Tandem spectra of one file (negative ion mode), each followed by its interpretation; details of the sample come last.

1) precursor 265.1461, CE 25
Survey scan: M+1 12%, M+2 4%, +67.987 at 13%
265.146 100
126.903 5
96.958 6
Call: Reads as inorganic or metal-containing ion. (p = 0.80). Observed at 1183 s.

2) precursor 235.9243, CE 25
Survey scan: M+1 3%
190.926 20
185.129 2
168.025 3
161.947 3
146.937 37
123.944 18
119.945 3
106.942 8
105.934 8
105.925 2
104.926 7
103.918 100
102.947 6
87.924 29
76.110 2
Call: Reads as inorganic or metal-containing ion. (p = 0.80). Observed at 1183 s.

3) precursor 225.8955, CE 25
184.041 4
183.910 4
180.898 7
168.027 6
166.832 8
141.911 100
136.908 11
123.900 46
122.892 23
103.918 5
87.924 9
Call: Reads as inorganic or metal-containing ion. (p = 0.80). Observed at 1184 s.

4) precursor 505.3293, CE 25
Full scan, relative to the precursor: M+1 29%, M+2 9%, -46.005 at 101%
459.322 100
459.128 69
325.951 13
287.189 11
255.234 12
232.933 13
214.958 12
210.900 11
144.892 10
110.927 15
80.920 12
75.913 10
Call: Tentative composition C33H45O4-. This scan alone may not settle the call. Some main peaks are unassigned, so the spectrum may be mixed. Observed at 1184 s.

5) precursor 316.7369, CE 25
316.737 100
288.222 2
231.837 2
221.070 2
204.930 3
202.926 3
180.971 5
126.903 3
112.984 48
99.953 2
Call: Reads as inorganic or metal-containing ion. This scan alone may not settle the call. (p = 0.78) The spectrum may be mixed. Observed at 1185 s.

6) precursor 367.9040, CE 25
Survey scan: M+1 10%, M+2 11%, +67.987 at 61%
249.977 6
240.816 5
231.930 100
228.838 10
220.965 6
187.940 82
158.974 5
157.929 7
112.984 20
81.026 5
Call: Reads as inorganic or metal-containing ion. (p = 0.80). Observed at 1188 s.

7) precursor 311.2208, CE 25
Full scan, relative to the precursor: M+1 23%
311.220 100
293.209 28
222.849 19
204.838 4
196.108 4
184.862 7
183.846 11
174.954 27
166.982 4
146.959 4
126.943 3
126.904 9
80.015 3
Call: Tentatively the lipid FA 18:2;O2 (C18H32O4, [M-H]-). Observed at 1190 s.

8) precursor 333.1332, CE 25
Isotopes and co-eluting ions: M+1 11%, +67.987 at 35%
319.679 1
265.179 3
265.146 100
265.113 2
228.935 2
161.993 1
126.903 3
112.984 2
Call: [M-H+HCOONa]- of C12H26O4S; a weak lead is Dodecyl sulfate, CCCCCCCCCCCCOS(=O)(=O)O or something close to it. This ion alone may not settle the call. (p = 0.62). Observed at 1190 s.
Annotated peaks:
  m/z 265.146 C12H25O4S- loss of CHNaO2

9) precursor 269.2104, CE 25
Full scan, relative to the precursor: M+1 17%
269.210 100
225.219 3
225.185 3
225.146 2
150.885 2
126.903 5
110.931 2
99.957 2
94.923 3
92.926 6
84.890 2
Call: Tentative composition C16H29O3-. Observed at 1191 s.

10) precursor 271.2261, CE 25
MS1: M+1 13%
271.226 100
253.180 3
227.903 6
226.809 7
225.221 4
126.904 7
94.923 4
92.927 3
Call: Composition C16H31O3-; not identified further. This scan alone may not settle the call. Observed at 1191 s.

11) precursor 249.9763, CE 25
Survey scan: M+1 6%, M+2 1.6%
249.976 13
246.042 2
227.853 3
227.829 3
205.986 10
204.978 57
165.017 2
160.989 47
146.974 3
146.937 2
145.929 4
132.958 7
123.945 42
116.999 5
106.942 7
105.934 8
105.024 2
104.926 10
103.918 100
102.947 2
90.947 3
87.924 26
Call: Reads as inorganic or metal-containing ion. (p = 0.80). Observed at 1191 s.

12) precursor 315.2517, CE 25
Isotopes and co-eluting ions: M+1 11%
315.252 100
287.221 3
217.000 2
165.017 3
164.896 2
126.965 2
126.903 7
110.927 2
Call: Tentative composition C18H35O4-. This scan alone may not settle the call. Observed at 1192 s.

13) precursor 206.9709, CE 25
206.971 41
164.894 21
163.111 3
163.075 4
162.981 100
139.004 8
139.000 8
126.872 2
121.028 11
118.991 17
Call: Reads as inorganic or metal-containing ion. (p = 0.80). Observed at 1193 s.

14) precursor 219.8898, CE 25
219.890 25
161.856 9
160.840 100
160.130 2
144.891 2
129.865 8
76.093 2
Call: Reads as inorganic or metal-containing ion. (p = 0.80) The spectrum may be mixed. Observed at 1195 s.

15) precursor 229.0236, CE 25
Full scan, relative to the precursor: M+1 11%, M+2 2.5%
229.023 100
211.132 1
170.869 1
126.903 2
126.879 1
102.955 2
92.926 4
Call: Reads as inorganic or metal-containing ion. (p = 0.80). Observed at 1195 s.

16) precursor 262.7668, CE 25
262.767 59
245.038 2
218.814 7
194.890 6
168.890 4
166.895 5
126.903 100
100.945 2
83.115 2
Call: Reads as inorganic or metal-containing ion. (p = 0.80). Observed at 1196 s.

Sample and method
Organism: Mus musculus
Acquired on: Thermo Q Exactive Plus Orbitrap
Method: negative mode, reversed phase C18
Treatment: normal diet
Time: 16 weeks
Material: liver
Genotype: LBP overexpression knock-in (LBP KI/KI)
Sample: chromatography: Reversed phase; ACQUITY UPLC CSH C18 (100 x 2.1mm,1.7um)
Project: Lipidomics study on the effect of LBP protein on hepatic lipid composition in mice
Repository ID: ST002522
